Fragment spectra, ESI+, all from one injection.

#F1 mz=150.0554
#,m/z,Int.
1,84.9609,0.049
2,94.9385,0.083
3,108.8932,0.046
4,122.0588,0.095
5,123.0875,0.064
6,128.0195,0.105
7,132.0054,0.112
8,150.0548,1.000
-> Tentative composition C8H8NO2+. May be an in-source fragment. Eluted at 93 s.

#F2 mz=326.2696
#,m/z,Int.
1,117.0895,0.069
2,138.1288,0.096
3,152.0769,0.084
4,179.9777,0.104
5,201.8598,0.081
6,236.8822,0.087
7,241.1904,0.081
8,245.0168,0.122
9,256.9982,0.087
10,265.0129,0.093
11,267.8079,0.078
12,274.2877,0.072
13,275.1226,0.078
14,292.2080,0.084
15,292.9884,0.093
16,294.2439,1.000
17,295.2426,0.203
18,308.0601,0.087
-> Tentative composition C19H36NO3+. Eluted at 263 s.

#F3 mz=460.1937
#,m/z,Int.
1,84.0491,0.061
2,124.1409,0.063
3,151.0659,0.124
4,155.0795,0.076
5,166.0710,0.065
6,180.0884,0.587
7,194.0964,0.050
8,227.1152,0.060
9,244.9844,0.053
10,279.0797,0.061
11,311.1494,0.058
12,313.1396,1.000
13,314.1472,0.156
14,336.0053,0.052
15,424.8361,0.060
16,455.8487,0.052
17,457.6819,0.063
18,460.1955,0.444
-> [M+H]+ of C20H25N7O6; best candidate, uncertain: 5-methyltetrahydrofolic acid, CN1c2c(nc(N)[nH]c2=O)NCC1CNc1ccc(C(=O)NC(CCC(=O)O)C(=O)O)cc1. Class: Carboxylic acids and derivatives. Estimated probability 0.58. Eluted at 96 s.
Peaks:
- 166.0710 = C5H12NO5+
- 180.0884 = C7H10N5O+
- 194.0964 = C14H12N+
- 314.1472 = C14H22N2O6+•
- 460.1955 = precursor
Structure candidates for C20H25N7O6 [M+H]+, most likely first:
- 58% 5-methyltetrahydrofolic acid, CN1c2c(nc(N)[nH]c2=O)NCC1CNc1ccc(C(=O)NC(CCC(=O)O)C(=O)O)cc1
- 11% Nc1nc2c(c(=O)[nH]1)NC(CCNc1ccc(C(=O)NC(CCC(=O)O)C(=O)O)cc1)CN2
- 31% other

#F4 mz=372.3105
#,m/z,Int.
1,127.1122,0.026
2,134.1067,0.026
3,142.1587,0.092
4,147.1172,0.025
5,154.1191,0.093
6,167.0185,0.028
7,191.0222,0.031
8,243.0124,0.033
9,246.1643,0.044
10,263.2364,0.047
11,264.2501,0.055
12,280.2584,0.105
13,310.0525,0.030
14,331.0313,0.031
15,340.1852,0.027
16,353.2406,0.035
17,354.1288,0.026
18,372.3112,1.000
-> Tentative composition C21H42NO4+. This scan alone may not settle the call. Eluted at 287 s.

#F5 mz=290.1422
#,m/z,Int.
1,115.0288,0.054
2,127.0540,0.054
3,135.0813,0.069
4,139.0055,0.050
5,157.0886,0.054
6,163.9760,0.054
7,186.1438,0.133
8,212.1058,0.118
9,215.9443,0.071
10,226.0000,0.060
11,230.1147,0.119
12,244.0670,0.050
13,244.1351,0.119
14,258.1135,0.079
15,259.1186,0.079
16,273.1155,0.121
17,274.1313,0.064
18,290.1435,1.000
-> Precursor loses NH3 to 273.1155. By mass alone: 127.0540 C10H7+. Eluted at 186 s.

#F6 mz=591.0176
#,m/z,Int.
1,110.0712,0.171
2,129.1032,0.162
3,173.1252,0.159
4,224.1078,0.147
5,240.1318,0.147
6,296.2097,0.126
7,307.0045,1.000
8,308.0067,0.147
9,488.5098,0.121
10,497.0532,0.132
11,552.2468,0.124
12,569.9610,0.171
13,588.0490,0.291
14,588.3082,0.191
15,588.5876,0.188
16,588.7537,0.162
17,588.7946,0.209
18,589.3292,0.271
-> Tentative composition C20H18Cl2N8NaO4S2+. This scan alone may not settle the call. Eluted at 151 s.

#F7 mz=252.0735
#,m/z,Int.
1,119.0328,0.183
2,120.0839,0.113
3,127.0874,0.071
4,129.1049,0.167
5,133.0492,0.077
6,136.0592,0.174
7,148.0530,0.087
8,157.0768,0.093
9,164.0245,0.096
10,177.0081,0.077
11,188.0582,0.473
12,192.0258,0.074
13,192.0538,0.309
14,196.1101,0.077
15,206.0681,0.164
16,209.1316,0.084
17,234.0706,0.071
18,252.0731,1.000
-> Precursor loses CH2O2 to 206.0681, CH2O2 + H2O to 188.0582. Eluted at 94 s.

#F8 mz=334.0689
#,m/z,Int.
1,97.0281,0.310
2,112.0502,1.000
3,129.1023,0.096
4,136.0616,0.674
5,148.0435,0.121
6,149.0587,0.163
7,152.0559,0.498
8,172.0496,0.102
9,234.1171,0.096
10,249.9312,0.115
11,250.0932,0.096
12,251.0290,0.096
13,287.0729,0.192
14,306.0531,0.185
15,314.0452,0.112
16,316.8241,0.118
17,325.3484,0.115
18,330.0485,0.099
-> By mass alone: 136.0616 C5H6N5+, 129.1023 C6H13N2O+, 112.0502 C4H6N3O+, 97.0281 C5H5O2+. Commonly read as 136.0616 (protonated adenine), though other structures fit. Eluted at 87 s.

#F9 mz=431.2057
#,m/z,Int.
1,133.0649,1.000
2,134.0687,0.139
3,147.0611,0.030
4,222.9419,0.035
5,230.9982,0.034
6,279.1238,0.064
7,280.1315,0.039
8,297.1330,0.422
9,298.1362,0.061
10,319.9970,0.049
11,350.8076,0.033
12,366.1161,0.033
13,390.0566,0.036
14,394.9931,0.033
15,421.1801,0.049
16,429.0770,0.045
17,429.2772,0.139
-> Tentative composition C22H32NaO7+. This scan alone may not settle the call. Estimated probability 0.73. Eluted at 342 s.
Peaks:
- 133.0649 = C9H9O+
- 297.1330 = C15H21O6+ (loss of C7H11NaO)

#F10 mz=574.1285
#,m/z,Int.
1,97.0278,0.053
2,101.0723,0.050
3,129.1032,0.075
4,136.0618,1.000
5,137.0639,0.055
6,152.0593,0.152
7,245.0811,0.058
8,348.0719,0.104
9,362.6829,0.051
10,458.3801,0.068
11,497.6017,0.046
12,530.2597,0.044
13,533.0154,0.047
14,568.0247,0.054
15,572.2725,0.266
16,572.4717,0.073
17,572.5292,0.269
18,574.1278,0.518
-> C19H25N7O12P+; most likely C19H24N7O12P as [M+H]+. No structure assigned. This scan alone may not settle the call. Estimated probability 0.93. Eluted at 91 s.
Peaks:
- 97.0278 = C5H5O2+
- 129.1032 = C6H13N2O+
- 136.0618 = C5H6N5+
- 245.0811 = C14H13O4+
- 574.1278 = precursor
Structure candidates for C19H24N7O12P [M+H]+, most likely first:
- 22% Nc1ncnc2c1ncn2C1OC(CO)C(OP(=O)(O)OCC2OC(n3ccc(=O)[nH]c3=O)C(O)C2O)C1O
- 15% Uridylyladenosine, Nc1ncnc2c1ncn2C1OC(COP(=O)(O)OC2C(CO)OC(n3ccc(=O)[nH]c3=O)C2O)C(O)C1O
- 63% other

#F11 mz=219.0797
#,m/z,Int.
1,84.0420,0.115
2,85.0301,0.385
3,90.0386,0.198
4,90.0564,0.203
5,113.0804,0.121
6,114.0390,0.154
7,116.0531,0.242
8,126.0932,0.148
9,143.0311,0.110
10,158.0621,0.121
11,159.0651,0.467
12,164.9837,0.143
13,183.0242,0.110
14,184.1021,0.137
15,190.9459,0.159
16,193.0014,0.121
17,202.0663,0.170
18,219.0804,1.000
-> Tentative composition C8H15N2O3S+. This spectrum alone may not be enough to confirm it. Eluted at 38 s.

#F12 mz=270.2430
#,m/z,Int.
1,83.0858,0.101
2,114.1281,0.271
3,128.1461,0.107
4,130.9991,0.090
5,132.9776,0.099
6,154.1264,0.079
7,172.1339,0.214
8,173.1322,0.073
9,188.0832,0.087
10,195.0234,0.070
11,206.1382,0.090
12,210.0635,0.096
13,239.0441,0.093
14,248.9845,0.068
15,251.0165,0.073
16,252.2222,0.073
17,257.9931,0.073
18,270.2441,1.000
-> Ion formula C16H32NO2+; adduct and structure open. Eluted at 247 s.

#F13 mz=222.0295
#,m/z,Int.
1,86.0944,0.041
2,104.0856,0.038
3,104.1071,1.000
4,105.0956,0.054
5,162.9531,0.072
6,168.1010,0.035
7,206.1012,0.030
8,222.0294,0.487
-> [M+K]+ of C5H14NO4P, probably Phosphocholine, C[N+](C)(C)CCOP(=O)([O-])O. This scan alone may not settle the call. Estimated probability 0.76. Eluted at 16 s.
Peaks:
- 104.1071 = C5H14NO+ choline
- 222.0294 = precursor
Structure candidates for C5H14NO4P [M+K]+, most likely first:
- 76% Phosphocholine, C[N+](C)(C)CCOP(=O)([O-])O
- 24% other

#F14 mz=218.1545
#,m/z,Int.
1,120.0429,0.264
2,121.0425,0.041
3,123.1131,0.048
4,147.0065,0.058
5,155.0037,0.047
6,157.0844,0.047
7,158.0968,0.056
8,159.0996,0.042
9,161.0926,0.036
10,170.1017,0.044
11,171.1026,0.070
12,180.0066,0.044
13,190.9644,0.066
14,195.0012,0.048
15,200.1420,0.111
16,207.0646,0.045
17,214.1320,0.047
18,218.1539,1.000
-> Ion formula C14H20NO+; adduct and structure open. This scan alone may not settle the call. Eluted at 349 s.

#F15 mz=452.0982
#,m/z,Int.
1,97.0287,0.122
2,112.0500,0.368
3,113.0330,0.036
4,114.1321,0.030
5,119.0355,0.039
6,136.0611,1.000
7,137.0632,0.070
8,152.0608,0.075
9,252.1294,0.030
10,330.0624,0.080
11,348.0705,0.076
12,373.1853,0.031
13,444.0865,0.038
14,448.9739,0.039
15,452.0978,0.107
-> By mass alone: 112.0500 C4H6N3O+, 97.0287 C5H5O2+. Eluted at 91 s.

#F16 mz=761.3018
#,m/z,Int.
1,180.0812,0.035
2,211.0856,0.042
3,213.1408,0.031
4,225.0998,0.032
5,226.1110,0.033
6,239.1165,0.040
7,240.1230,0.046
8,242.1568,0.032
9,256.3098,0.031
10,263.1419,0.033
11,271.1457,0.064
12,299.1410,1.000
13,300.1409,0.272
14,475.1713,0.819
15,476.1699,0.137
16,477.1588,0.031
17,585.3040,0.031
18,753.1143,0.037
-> Tentatively Bilirubin glucuronide, C=CC1=C(C)C(=Cc2[nH]c(Cc3[nH]c(C=C4NC(=O)C(C)=C4C=C)c(C)c3CCC(=O)O)c(CCC(=O)OC3OC(C(=O)O)C(O)C(O)C3O)c2C)NC1=O or a related isomer (C39H44N4O12, [M+H]+). Class: Tetrapyrroles and derivatives. Estimated probability 0.52. Eluted at 340 s.
Peaks:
- 211.0856 = C13H11N2O+
- 240.1230 = C12H18NO4+
- 299.1410 = C20H17N3+•
- 300.1409 = C9H22N3O8+
- 475.1713 = C23H27N2O9+
- 476.1699 = C27H26NO7+
Structure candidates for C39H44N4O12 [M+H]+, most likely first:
- 23% Bilirubin glucuronide, C=CC1=C(C)C(=Cc2[nH]c(Cc3[nH]c(C=C4NC(=O)C(C)=C4C=C)c(C)c3CCC(=O)O)c(CCC(=O)OC3OC(C(=O)O)C(O)C(O)C3O)c2C)NC1=O
- 21% mono(glucosyluronic acid)bilirubin, C=CC1=C(C)C(=Cc2[nH]c(Cc3[nH]c(C=C4NC(=O)C(C)=C4C=C)c(C)c3CCC(=O)OC3OC(C(=O)O)C(O)C(O)C3O)c(CCC(=O)O)c2C)NC1=O
- 3% C=CC1=C(C)C(=Cc2[nH]c(Cc3[nH]c(C=C4NC(=O)C(C)=C4C=C)c(C)c3CCC(=O)O)c(CCC(=O)OC3C(O)C(O)OC(C(=O)O)C3O)c2C)NC1=O
- 3% C=CC1=C(C)C(=Cc2[nH]c(Cc3[nH]c(C=C4NC(=O)C(C)=C4C=C)c(C)c3CCC(=O)O)c(CCC(=O)OC3C(O)OC(C(=O)O)C(O)C3O)c2C)NC1=O
- 50% other

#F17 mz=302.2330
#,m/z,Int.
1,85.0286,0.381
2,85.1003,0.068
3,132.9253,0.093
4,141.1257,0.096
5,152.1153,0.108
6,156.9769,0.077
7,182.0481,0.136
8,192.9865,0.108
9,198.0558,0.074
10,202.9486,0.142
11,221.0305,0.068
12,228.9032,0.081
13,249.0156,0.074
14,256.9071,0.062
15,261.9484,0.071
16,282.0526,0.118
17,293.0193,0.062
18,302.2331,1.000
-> Tentative composition C16H32NO4+. Eluted at 257 s.

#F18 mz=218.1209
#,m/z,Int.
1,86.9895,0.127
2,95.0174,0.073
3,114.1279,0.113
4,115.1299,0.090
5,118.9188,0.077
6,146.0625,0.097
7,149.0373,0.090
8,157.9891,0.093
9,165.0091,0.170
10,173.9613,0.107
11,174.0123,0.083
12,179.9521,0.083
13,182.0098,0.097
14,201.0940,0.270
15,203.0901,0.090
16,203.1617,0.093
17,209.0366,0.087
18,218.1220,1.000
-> Tentative composition C10H20NO2S+. This spectrum alone may not be enough to confirm it. Eluted at 187 s.

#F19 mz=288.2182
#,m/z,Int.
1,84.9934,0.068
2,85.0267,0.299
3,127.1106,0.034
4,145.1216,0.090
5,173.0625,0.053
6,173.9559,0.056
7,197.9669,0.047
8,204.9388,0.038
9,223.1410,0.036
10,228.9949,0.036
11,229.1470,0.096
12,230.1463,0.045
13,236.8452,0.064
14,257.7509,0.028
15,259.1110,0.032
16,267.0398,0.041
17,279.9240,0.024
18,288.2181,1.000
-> Tentative composition C15H30NO4+. Eluted at 220 s.

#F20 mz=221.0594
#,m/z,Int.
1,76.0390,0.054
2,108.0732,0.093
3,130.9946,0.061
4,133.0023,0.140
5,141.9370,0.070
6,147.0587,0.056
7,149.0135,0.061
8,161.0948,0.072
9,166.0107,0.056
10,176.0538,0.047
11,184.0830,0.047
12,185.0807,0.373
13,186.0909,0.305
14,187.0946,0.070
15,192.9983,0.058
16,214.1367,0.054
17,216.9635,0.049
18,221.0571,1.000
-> Precursor loses C2H2O3 to 147.0587. By mass alone: 76.0390 C2H6NO2+. Eluted at 98 s.

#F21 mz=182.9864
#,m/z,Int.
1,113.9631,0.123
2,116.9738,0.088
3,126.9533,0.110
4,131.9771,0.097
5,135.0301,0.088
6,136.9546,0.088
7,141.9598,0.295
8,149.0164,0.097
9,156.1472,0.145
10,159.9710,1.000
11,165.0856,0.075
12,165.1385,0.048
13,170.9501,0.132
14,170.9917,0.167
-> Reads as inorganic or metal-containing ion. Estimated probability 0.65. Eluted at 328 s.

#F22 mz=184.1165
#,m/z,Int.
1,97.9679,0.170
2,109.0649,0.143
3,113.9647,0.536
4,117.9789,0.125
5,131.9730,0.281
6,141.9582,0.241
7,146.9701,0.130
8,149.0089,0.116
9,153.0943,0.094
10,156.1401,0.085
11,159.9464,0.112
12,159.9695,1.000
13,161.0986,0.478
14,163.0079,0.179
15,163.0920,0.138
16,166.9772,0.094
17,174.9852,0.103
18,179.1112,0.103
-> Unknown. Eluted at 193 s.

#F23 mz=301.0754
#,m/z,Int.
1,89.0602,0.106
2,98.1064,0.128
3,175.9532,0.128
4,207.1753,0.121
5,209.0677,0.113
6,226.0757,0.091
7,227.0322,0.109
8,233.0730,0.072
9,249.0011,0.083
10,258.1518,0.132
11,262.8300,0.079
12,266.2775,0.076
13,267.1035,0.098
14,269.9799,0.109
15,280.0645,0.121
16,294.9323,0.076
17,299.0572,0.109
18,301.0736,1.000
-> Tentative composition C18H15NaOP+. Another ion of the same compound would help confirm this. Eluted at 296 s.

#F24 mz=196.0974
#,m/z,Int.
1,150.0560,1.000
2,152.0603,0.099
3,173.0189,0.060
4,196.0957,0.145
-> Tentative composition C10H14NO3+. This scan alone may not settle the call. Eluted at 94 s.

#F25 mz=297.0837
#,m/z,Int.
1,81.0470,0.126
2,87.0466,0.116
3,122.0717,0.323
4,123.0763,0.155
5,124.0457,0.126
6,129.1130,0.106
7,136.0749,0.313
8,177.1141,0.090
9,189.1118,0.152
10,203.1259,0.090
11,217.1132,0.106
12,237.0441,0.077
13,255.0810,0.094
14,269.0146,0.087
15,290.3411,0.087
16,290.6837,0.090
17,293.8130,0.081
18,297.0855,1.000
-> [M+H]+ of C12H16N4OS2, probably Cc1ncc(Cn2c(C)c(CCO)sc2=S)c(N)n1. Eluted at 114 s.

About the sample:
Organism: Mus musculus
MS platform: maXis
Study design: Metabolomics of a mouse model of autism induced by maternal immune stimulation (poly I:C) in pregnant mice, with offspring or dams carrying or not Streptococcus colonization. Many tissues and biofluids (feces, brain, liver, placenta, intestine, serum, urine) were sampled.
Material: fetal intestine
Treatment: poly I:C, Streptococcus
Project: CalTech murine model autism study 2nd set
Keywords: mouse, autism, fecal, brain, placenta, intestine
